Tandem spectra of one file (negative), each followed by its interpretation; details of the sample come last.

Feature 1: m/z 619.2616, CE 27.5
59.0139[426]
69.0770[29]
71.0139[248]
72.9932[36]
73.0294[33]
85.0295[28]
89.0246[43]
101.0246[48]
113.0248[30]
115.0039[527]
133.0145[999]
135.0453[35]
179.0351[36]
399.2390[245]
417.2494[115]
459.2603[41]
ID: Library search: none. Formula candidates: C28H43O15- (97% of fragment height). Assuming C28H43O15-: peaks explained: 459.2603 C23H39O9-, 417.2494 C21H37O8-, 399.2390 C21H35O7-, 133.0145 C4H5O5-, 115.0039 C4H3O4-, 101.0246 C4H5O3-, 89.0246 C3H5O3-, 71.0139 C3H3O2-, 59.0139 C2H3O2-.

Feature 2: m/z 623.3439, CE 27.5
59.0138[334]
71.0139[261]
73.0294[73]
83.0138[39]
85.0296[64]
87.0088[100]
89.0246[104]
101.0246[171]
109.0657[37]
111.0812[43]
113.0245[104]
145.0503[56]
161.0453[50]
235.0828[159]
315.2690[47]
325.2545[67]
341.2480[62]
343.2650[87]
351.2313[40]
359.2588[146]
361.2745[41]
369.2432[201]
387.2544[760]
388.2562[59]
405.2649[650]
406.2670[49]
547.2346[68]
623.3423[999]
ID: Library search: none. Formula candidates: C33H51O11- (90% of fragment height). Top candidate: [M-H]- of C33H52O11. Assuming C33H51O11-: fragments: 405.2649 C24H37O5-, 387.2544 C24H35O4-, 369.2432 C24H33O3-, 361.2745 C23H37O3-, 359.2588 C23H35O3-, 343.2650 C23H35O2-, 341.2480 C23H33O2-, 325.2545 C23H33O-, 315.2690 C22H35O-, 235.0828 C9H15O7-, 161.0453 C6H9O5-, 145.0503 C6H9O4-, 113.0245 C5H5O3-, 111.0812 C7H11O-, 109.0657 C7H9O-, 101.0246 C4H5O3-, 89.0246 C3H5O3-, 87.0088 C3H3O3-, 85.0296 C4H5O2-, 83.0138 C4H3O2-, 73.0294 C3H5O2-, 71.0139 C3H3O2-, 59.0138 C2H3O2-.

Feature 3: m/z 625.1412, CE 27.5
107.0141[21]
151.0035[75]
199.0397[40] (C12H7O3-)
215.0350[21]
227.0351[35]
243.0300[58] (C13H7O5-)
255.0293[32]
271.0250[599]
299.0199[999]
300.0266[140]
301.0355[452] (C15H9O7-)
462.0807[217] (C21H18O12-•)
463.0886[351] (C21H19O12-)
625.1412[650] (C27H29O17- (precursor))
ID: [M-H]- of C27H30O17; a weak lead is q-Gal-glu, O=c1c(OC2OC(CO)C(O)C(O)C2O)c(-c2ccc(O)c(O)c2)oc2cc(OC3OC(CO)C(O)C(O)C3O)cc(O)c12 or something close to it. Likely class: Flavonoids.
Chance of each structure for C27H30O17 [M-H]-: q-Gal-glu, O=c1c(OC2OC(CO)C(O)C(O)C2O)c(-c2ccc(O)c(O)c2)oc2cc(OC3OC(CO)C(O)C(O)C3O)cc(O)c12: 0.65; COC1OC(Oc2cc(O)c3c(=O)c(OC4OC(CO)C(O)C(O)C4O)c(-c4ccc(O)c(O)c4)oc3c2)C(O)C(O)C1O: 0.04; not listed: 0.31

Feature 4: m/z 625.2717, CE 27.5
59.0139[758] (C2H3O2-)
61.9884[175]
71.0139[470] (C3H3O2-)
73.0296[311] (C3H5O2-)
85.0296[338] (C4H5O2-)
87.0451[999] (C4H7O2-)
99.0089[121] (C4H3O3-)
101.0247[375] (C4H5O3-)
113.0247[157] (C5H5O3-)
133.0146[113] (C4H5O5-)
133.0294[178] (C8H5O2-)
135.0444[121] (C8H7O2-)
137.0239[84] (C7H5O3-)
137.0611[98] (C8H9O2-)
155.1087[94] (C9H15O2-)
161.0249[224] (C9H5O3-)
161.0454[99] (C6H9O5-)
170.0839[78]
179.0346[109] (C9H7O4-)
521.2653[152]
539.2714[537] (C24H43O13- (loss of C3H2O3))
568.5361[107]
581.2808[231] (C26H45O14- (loss of CO2))
625.2770[111] (C27H45O16- (precursor))
ID: Ion formula probably C27H45O16-.

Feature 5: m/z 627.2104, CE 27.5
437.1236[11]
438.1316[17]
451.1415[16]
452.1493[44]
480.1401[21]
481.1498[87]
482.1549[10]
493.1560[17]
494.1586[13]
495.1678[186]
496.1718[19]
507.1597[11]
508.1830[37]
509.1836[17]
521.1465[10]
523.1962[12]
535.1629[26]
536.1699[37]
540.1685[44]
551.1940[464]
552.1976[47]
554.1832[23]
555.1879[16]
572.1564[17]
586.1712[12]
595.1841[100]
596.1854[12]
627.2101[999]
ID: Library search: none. No confident formula. Losses from the precursor: CH4O to 595.1841, C5H8O4 to 495.1678.

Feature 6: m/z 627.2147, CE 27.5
59.0139[999] (C2H3O2-)
71.0139[515] (C3H3O2-)
84.0456[90]
85.0296[141] (C4H5O2-)
89.0245[843] (C3H5O3-)
95.0142[92] (C5H3O2-)
96.9602[241]
99.0088[114] (C4H3O3-)
101.0245[554] (C4H5O3-)
113.0246[326] (C5H5O3-)
119.0352[104] (C4H7O4-)
121.0297[138] (C7H5O2-)
125.0247[131] (C6H5O3-)
128.0350[112]
139.0402[193] (C7H7O3-)
161.0457[130] (C6H9O5-)
165.0556[400] (C9H9O3-)
179.0560[741] (C6H11O6-)
183.0664[170] (C9H11O4-)
197.1296[282]
198.1333[148]
215.1404[792]
216.1434[325]
221.0668[380] (C8H13O7-)
323.0994[90] (C12H19O10-)
507.1727[165] (C21H31O14-)
525.1833[134] (C21H33O15-)
567.1826[101]
ID: Ion C25H39O18-, likely [M+HCOO]- of C24H38O16; structure open.

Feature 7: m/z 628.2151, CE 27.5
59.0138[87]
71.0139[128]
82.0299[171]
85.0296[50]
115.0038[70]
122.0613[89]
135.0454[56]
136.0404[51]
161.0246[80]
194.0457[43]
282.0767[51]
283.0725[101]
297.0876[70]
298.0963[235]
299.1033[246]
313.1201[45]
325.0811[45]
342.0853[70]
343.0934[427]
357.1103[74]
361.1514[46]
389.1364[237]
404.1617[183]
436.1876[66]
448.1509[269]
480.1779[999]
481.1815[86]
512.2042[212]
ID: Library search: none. Formula candidates: C30H34N3O12- (96% of fragment height). Losses from the precursor: C6H12O6 to 448.1509. Low-mass fragments fit 122.0613 C7H8NO-, 115.0038 C4H3O4-, 82.0299 C4H4NO-, 71.0139 C3H3O2-, 59.0138 C2H3O2-.

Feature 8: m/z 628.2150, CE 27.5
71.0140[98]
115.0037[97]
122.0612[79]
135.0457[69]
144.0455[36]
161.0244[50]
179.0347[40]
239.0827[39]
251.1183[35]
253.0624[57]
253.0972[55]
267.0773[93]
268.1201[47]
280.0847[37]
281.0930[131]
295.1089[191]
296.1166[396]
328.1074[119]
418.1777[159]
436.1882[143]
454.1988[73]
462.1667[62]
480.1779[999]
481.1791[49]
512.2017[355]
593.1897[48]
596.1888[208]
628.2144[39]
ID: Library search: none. Formula candidates: C30H34N3O12- (97% of fragment height). Losses from the precursor: CH4O to 596.1888. Low-mass fragments fit 122.0612 C7H8NO-, 115.0037 C4H3O4-, 71.0140 C3H3O2-.

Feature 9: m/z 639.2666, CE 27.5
59.0138[999] (C2H3O2-)
71.0138[75] (C3H3O2-)
73.0295[145] (C3H5O2-)
83.0140[34]
101.0246[115] (C4H5O3-)
113.0249[30]
161.0468[28]
454.2247[20]
523.2203[35]
535.2540[71] (C28H39O10-)
ID: Ion formula probably C31H43O14-.

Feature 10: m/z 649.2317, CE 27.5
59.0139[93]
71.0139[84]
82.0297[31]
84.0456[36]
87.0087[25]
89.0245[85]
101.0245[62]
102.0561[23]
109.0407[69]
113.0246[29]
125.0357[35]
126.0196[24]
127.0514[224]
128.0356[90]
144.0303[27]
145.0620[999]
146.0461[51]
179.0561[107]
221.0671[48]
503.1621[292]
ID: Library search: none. Formula candidates: C23H41N2O19- (100% of fragment height). Assuming C23H41N2O19-: main product ions: 503.1621 C18H31O16-, 221.0671 C8H13O7-, 179.0561 C6H11O6-, 146.0461 C5H8NO4-, 145.0620 C5H9N2O3-, 128.0356 C5H6NO3-, 127.0514 C5H7N2O2-, 109.0407 C5H5N2O-, 101.0245 C4H5O3-, 89.0245 C3H5O3-, 71.0139 C3H3O2-, 59.0139 C2H3O2-.

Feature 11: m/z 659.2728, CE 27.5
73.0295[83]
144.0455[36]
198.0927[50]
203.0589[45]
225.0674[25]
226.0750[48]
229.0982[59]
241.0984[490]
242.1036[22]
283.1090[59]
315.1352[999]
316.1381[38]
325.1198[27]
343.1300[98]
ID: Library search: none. Formula candidates: C35H39N4O9- (94% of fragment height). Low-mass fragments fit 73.0295 C3H5O2-.

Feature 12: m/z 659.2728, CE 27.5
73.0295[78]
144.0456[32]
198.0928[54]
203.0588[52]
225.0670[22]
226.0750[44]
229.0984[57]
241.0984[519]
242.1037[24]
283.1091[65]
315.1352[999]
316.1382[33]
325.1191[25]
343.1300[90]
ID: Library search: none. Formula candidates: C35H39N4O9- (94% of fragment height). Low-mass fragments fit 73.0295 C3H5O2-.

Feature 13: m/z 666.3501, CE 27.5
59.0138[146] (C2H3O2-)
61.9883[65]
69.0660[233]
71.0138[108] (C3H3O2-)
89.0244[44] (C3H5O3-)
101.0245[129] (C4H5O3-)
113.0250[52] (C5H5O3-)
235.0835[47] (C9H15O7-)
343.2669[39]
359.2584[55]
369.2433[93] (C24H33O3-)
387.2538[334] (C24H35O4-)
405.2665[203] (C24H37O5-)
540.5139[40]
623.3437[999] (C33H51O11- (loss of HNCO))
624.3481[117]
ID: Ion formula probably C34H52NO12-.

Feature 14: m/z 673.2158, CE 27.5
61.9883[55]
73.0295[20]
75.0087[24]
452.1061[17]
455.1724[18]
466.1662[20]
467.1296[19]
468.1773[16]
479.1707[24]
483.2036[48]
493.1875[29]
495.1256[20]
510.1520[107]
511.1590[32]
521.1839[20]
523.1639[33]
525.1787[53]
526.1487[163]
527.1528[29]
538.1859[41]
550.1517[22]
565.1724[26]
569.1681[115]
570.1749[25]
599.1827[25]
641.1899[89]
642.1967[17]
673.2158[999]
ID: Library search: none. No confident formula. Losses from the precursor: CH4O to 641.1899. Low-mass fragments fit 75.0087 C2H3O3-, 73.0295 C3H5O2-.

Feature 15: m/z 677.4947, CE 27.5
59.0137[5]
81.0346[72] (C5H5O-)
82.0661[5]
83.0503[194] (C5H7O-)
108.0457[6]
125.0725[9] (C6H9N2O-)
126.0560[5]
143.0825[7]
161.0246[10] (C9H5O3-)
207.1505[18] (C12H19N2O-)
224.1769[31] (C12H22N3O-)
225.1610[129] (C12H21N2O2-)
242.1877[10] (C12H24N3O2-)
309.2186[8] (C17H29N2O3-)
324.2648[5]
333.2293[8]
341.2920[9] (C18H37N4O2-)
367.2711[13] (C19H35N4O3-)
433.3195[13] (C24H41N4O3-)
450.3456[15] (C24H44N5O3-)
451.3293[61] (C24H43N4O4-)
452.3319[5]
550.4362[10]
593.4380[5]
659.4862[13] (C36H63N6O5- (loss of H2O))
677.4971[999] (C36H65N6O6- (precursor))
ID: Ion formula probably C36H65N6O6-.

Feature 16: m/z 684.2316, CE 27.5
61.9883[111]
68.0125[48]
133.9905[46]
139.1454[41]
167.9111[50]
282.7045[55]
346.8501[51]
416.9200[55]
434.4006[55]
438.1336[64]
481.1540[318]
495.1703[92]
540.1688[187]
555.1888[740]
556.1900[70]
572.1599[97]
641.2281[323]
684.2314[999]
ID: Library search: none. No confident formula. Losses from the precursor: HNCO to 641.2281, C5H7NO3 to 555.1888, C8H13NO5 to 481.1540.

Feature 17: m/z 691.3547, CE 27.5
59.0138[197] (C2H3O2-)
71.0139[127] (C3H3O2-)
73.0295[26]
85.0294[31]
87.0089[25]
89.0245[113] (C3H5O3-)
97.0296[22]
101.0245[94] (C4H5O3-)
113.0246[47] (C5H5O3-)
119.0350[32]
125.0245[30]
161.0456[24]
179.0566[22]
195.1391[78] (C12H19O2-)
223.1339[67] (C13H19O3-)
235.0827[31]
275.2010[43]
293.2124[999] (C18H29O3-)
294.2158[49]
397.1350[204] (C15H25O12-)
415.1458[254] (C15H27O13-)
ID: Ion formula probably C33H55O15-.

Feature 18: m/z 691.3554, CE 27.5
59.0138[221] (C2H3O2-)
71.0139[145] (C3H3O2-)
85.0295[30]
87.0087[29]
89.0245[111] (C3H5O3-)
101.0246[98] (C4H5O3-)
113.0247[49] (C5H5O3-)
119.0352[34]
125.0245[32]
161.0456[20]
179.0560[27]
195.1390[69] (C12H19O2-)
223.1343[54] (C13H19O3-)
235.0834[33]
275.2012[45] (C18H27O2-)
293.2124[999] (C18H29O3-)
294.2156[62]
397.1353[223] (C15H25O12-)
415.1458[237] (C15H27O13-)
ID: Ion formula probably C33H55O15-.

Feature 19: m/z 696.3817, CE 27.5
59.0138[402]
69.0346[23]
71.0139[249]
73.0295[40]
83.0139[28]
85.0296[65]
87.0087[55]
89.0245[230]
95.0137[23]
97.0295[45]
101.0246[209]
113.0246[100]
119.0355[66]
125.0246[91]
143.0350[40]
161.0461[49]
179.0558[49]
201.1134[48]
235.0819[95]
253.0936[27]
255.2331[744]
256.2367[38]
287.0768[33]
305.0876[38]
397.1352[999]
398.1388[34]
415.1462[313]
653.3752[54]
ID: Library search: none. No confident formula. Low-mass fragments fit 125.0246 C6H5O3-, 119.0355 C4H7O4-, 113.0246 C5H5O3-, 101.0246 C4H5O3-, 89.0245 C3H5O3-, 87.0087 C3H3O3-, 85.0296 C4H5O2-, 71.0139 C3H3O2-, 59.0138 C2H3O2-.

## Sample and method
Organism listed for the study: Leonurus japonicus
Mass spectrometer: Q Exactive
Study: Reference metabolome of Leonurus japonicus, several tissues, redundant spectra removed
